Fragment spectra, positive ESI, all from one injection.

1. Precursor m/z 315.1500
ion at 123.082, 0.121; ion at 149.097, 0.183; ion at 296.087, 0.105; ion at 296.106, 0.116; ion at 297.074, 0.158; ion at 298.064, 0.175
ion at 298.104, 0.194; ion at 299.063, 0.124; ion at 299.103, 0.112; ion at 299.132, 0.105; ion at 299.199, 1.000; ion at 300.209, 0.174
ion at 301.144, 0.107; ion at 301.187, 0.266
Fragments with one fitting formula: 149.097 C10H13O+. It comes off at 3.5 min.

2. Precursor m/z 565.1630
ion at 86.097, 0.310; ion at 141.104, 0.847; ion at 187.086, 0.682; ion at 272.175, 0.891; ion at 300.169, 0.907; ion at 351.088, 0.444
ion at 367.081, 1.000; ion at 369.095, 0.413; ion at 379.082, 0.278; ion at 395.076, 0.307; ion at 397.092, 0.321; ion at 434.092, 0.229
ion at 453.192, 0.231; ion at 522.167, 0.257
Fragments with one fitting formula: 86.097 C5H12N+. Commonly read as 86.097 (leucine or isoleucine immonium), though other structures fit. It comes off at 3.5 min.

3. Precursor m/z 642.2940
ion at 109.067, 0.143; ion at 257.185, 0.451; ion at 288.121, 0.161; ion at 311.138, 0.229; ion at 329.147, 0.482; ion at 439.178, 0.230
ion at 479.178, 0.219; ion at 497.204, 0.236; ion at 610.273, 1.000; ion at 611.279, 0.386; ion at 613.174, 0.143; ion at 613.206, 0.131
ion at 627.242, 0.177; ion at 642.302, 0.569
No annotation. It comes off at 3.4 min.

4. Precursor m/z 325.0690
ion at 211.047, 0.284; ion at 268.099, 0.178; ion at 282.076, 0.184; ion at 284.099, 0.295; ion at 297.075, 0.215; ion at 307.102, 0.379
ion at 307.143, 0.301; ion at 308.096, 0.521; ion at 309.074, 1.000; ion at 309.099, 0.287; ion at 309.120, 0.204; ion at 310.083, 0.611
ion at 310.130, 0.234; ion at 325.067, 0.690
Ion formula probably C16H14NaO6+. It comes off at 3.4 min.

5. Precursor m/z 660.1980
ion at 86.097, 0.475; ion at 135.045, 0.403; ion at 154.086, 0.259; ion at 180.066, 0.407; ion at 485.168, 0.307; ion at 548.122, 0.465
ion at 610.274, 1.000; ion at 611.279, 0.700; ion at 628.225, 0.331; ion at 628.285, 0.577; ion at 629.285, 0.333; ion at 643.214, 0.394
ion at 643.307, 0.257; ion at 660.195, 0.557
Fragments with one fitting formula: 86.097 C5H12N+. Commonly read as 86.097 (leucine or isoleucine immonium), though other structures fit. It comes off at 3.5 min.

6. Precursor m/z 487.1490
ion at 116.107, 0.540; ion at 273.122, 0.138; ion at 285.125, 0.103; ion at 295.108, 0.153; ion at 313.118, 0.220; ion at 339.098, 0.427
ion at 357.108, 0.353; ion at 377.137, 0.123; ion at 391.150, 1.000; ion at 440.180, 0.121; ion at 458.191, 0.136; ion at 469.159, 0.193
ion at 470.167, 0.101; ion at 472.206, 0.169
Fragments with one fitting formula: 116.107 C6H14NO+. It comes off at 3.4 min.

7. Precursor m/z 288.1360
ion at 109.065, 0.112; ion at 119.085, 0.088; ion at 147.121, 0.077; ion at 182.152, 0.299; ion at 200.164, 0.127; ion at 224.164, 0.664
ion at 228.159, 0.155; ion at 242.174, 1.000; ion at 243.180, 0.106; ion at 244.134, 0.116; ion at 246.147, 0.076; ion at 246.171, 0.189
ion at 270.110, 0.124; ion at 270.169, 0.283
Fragments with one fitting formula: 119.085 C9H11+. It comes off at 3.5 min.

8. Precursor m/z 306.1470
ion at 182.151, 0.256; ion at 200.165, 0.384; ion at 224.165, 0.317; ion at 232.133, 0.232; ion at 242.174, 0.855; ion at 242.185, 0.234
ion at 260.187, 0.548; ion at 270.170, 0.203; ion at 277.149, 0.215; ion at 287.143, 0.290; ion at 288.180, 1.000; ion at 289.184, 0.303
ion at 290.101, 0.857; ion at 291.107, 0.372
Neutral losses: HCl to 270.170. It comes off at 3.5 min.

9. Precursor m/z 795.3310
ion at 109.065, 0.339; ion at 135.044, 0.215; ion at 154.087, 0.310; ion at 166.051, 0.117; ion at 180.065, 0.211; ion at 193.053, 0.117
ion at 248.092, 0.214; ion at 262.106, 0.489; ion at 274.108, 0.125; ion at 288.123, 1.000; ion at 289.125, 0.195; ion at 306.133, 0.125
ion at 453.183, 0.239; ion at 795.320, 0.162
Fragments with one fitting formula: 154.087 C8H12NO2+, 109.065 C7H9O+. It comes off at 3.4 min.

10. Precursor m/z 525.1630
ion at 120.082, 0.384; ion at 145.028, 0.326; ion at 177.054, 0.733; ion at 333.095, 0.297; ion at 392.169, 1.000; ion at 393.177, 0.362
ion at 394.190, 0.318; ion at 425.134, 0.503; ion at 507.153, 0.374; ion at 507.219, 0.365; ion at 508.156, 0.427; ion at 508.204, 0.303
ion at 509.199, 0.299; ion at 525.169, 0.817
Neutral losses: H2O to 507.153. Fragments with one fitting formula: 120.082 C8H10N+. Commonly read as 120.082 (phenylalanine immonium), though other structures fit. It comes off at 3.4 min.

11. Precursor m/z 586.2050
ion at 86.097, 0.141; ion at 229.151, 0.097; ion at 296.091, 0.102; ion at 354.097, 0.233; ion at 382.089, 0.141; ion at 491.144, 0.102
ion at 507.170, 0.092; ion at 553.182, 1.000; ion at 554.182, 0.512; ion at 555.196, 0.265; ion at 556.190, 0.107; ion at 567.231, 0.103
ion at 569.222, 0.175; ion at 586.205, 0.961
Candidate ion formulas, none certain: C31H33NNaO9+ (57% of fragment height). Fragments with one fitting formula: 86.097 C5H12N+. It comes off at 3.4 min.

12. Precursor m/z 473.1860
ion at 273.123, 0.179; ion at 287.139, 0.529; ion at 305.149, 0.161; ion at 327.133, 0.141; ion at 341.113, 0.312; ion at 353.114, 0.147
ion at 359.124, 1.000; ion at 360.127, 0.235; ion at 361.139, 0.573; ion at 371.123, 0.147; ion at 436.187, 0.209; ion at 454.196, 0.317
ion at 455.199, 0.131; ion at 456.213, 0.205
Ion formula probably C23H29N4O5S+. It comes off at 3.4 min.

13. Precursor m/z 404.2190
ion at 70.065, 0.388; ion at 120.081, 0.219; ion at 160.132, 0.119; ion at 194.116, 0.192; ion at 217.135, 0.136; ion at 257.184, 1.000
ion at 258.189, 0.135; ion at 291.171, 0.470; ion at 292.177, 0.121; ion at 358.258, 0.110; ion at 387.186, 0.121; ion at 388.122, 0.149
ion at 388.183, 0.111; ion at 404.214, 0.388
Fragments with one fitting formula: 120.081 C8H10N+, 70.065 C4H8N+. Commonly read as 120.081 (phenylalanine immonium), 70.065 (proline immonium), though other structures fit. It comes off at 3.5 min.

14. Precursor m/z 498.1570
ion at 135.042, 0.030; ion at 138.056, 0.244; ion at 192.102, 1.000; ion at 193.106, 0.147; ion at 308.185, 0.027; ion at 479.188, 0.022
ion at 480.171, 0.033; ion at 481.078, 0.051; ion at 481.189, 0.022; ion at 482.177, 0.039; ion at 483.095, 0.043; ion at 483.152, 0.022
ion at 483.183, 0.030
Candidate ion formulas, none certain: C24H29NNaO7S+ (57% of fragment height); C17H28N3O14+ (55% of fragment height). Fragments with one fitting formula: 138.056 C7H8NO2+. It comes off at 3.4 min.

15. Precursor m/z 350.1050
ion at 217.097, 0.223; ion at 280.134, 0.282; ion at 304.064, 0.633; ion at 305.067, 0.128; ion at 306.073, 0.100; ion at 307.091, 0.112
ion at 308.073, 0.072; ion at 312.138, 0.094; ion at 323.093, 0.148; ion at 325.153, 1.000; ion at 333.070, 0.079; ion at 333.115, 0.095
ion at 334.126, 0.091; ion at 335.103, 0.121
Neutral losses: HCN to 323.093, C2H6O to 304.064. It comes off at 3.5 min.

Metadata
Mass spectrometer: Xevo TQ MS
Run type: pooled QC
Title: L psaliote H35 pure compared on three substrates
